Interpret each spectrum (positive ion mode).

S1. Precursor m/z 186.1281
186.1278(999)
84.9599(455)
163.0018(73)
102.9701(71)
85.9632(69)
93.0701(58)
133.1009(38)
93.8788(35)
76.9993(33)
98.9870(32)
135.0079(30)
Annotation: Small ions: 133.1009 C10H13+, 93.0701 C7H9+. Formula: undetermined. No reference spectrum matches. Elutes at 184 s.

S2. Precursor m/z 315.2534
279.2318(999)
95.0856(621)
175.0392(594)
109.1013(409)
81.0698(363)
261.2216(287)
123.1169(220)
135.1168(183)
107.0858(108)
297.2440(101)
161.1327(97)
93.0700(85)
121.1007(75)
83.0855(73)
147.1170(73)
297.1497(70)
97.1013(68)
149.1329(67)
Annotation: Likely formula C18H34O4 ([M+H]+, ion C18H35O4+). Elutes at 223 s.
Possible structures for C18H34O4 [M+H]+ (probability): 18-hydroxy-(9,10)-epoxy-octadecanoate, O=C(O)CCCCCCCC1OC1CCCCCCCCO (0.10); not listed (0.90)
Annotated peaks: m/z 297.2440 C18H33O3+ loss of H2O; m/z 279.2318 C18H31O2+ loss of 2 H2O; m/z 261.2216 C18H29O+ loss of 3 H2O; m/z 161.1327 C12H17+ loss of C6H18O4; m/z 149.1329 C11H17+ loss of C7H18O4; m/z 147.1170 C11H15+ loss of C7H20O4; m/z 135.1168 C10H15+ loss of C8H20O4; m/z 123.1169 C9H15+ loss of C9H20O4; m/z 121.1007 C9H13+ loss of C9H22O4; m/z 109.1013 C8H13+; m/z 107.0858 C8H11+; m/z 97.1013 C7H13+; m/z 95.0856 C7H11+; m/z 93.0700 C7H9+; m/z 83.0855 C6H11+; m/z 81.0698 C6H9+

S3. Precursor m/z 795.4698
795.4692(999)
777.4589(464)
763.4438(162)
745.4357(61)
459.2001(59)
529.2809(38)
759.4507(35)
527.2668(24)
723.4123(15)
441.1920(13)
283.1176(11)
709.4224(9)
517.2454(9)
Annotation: Neutral losses: H2O to 777.4589, CH4O to 763.4438. Formula: undetermined. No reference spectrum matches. Elutes at 235 s.

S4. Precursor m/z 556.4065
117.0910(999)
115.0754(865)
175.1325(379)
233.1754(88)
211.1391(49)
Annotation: Likely formula C27H54O10 ([M+NH4]+, ion C27H58NO10+). This scan alone may not settle the call. Elutes at 256 s.
Annotated peaks: m/z 233.1754 C12H25O4+; m/z 175.1325 C9H19O3+; m/z 117.0910 C6H13O2+; m/z 115.0754 C6H11O2+

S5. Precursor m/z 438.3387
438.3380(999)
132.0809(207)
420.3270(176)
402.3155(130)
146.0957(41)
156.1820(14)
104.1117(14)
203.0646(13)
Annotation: Neutral losses: H2O to 420.3270. Tentative formulas, best first: C29H44NO2+, score 0.77. If C29H44NO2+: main product ions: 420.3270 C29H42NO+, 402.3155 C29H40N+, 146.0957 C10H12N+, 132.0809 C9H10N+. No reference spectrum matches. Elutes at 269 s.

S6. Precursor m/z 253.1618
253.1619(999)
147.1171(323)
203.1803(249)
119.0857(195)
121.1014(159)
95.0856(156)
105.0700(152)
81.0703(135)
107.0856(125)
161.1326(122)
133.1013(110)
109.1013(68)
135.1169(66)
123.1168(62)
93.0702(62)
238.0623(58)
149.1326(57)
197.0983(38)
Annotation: Tentative composition C15H25OS+. Elutes at 285 s.
Annotated peaks: m/z 253.1619 precursor; m/z 203.1803 C15H23+ loss of H2OS; m/z 161.1326 C12H17+ loss of C3H8OS; m/z 149.1326 C11H17+ loss of C4H8OS; m/z 147.1171 C11H15+ loss of C4H10OS; m/z 135.1169 C10H15+ loss of C5H10OS; m/z 133.1013 C10H13+ loss of C5H12OS; m/z 123.1168 C9H15+ loss of C6H10OS; m/z 121.1014 C9H13+ loss of C6H12OS; m/z 119.0857 C9H11+ loss of C6H14OS; m/z 109.1013 C8H13+ loss of C7H12OS; m/z 107.0856 C8H11+ loss of C7H14OS; m/z 105.0700 C8H9+ loss of C7H16OS; m/z 95.0856 C7H11+ loss of C8H14OS; m/z 93.0702 C7H9+ loss of C8H16OS; m/z 81.0703 C6H9+ loss of C9H16OS

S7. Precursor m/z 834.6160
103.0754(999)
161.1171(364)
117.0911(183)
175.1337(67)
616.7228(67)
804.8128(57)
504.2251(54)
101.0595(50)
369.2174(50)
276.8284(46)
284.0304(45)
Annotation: Tentative composition C41H88NO15+. Elutes at 303 s.
Possible structures for C41H84O15 [M+NH4]+ (probability): CCOCC(O)COC(C)COC(C)COC(C)COC(C)COC(C)COC(C)COC(C)COC(C)COC(C)COC(C)COC(C)COC(C)CO (0.11); CC(O)COC(C)COC(C)COC(C)COC(C)COC(C)COC(C)COC(C)COC(C)COC(C)COC(C)COC(C)COC(C)COCCO (in silico) (0.09); CC(CO)OCC(C)OCC(C)OCC(C)OCC(C)OCC(C)OCC(C)OCC(C)OCC(C)OCC(C)OCC(C)OCC(C)OCC(C)OCCO (in silico) (0.04); not listed (0.76)
Annotated peaks: m/z 175.1337 C9H19O3+; m/z 161.1171 C8H17O3+; m/z 117.0911 C6H13O2+; m/z 103.0754 C5H11O2+; m/z 101.0595 C5H9O2+

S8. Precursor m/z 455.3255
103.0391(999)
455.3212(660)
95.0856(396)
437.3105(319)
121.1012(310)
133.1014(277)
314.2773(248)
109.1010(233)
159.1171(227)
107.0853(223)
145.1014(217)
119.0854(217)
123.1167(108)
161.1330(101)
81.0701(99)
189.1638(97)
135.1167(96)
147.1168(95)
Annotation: Small ions: 161.1330 C12H17+, 159.1171 C12H15+, 147.1168 C11H15+, 145.1014 C11H13+, 135.1167 C10H15+, 133.1014 C10H13+, 123.1167 C9H15+, 121.1012 C9H13+, 119.0854 C9H11+, 109.1010 C8H13+, 107.0853 C8H11+, 103.0391 C4H7O3+, 95.0856 C7H11+, 81.0701 C6H9+. Formula: undetermined. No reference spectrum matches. Elutes at 304 s.

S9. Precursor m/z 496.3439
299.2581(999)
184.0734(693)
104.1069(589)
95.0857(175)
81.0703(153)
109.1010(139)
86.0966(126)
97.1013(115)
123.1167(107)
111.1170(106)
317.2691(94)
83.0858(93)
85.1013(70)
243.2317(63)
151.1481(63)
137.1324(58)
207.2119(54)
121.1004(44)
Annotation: Tentative formulas, best first: C31H46NO4+, score 0.57; C28H50NO4S+, score 0.13. The first would be C31H45NO4 as [M+H]+. If C31H46NO4+: peaks explained: 317.2691 C18H37O4+, 299.2581 C18H35O3+, 243.2317 C15H31O2+, 207.2119 C15H27+, 151.1481 C11H19+, 137.1324 C10H17+, 123.1167 C9H15+, 121.1004 C9H13+, 111.1170 C8H15+, 109.1010 C8H13+, 104.1069 C5H14NO+, 97.1013 C7H13+, 95.0857 C7H11+, 86.0966 C5H12N+, 85.1013 C6H13+, 83.0858 C6H11+, 81.0703 C6H9+. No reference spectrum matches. Elutes at 309 s.

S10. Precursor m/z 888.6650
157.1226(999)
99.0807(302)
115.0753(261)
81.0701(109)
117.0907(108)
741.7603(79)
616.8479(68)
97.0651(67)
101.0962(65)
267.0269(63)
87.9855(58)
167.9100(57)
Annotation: Small ions: 157.1226 C9H17O2+, 115.0753 C6H11O2+, 101.0962 C6H13O+, 99.0807 C6H11O+, 97.0651 C6H9O+, 81.0701 C6H9+. Formula: undetermined. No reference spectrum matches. Elutes at 337 s.

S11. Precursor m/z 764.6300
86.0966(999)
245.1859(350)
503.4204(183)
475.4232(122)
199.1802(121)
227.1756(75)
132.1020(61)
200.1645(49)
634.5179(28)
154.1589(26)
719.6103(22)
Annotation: Small ions: 132.1020 C6H14NO2+, 86.0966 C5H12N+. Commonly read as 86.0966 (leucine or isoleucine immonium), though other structures fit. Formula: undetermined. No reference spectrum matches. Elutes at 383 s.

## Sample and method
The study covers: Pseudomonas, Bacillus, Melon
Acquired on: Q Exactive
Treatment: Pseudomonas 3610
Material: soil
Project: bacterized plants
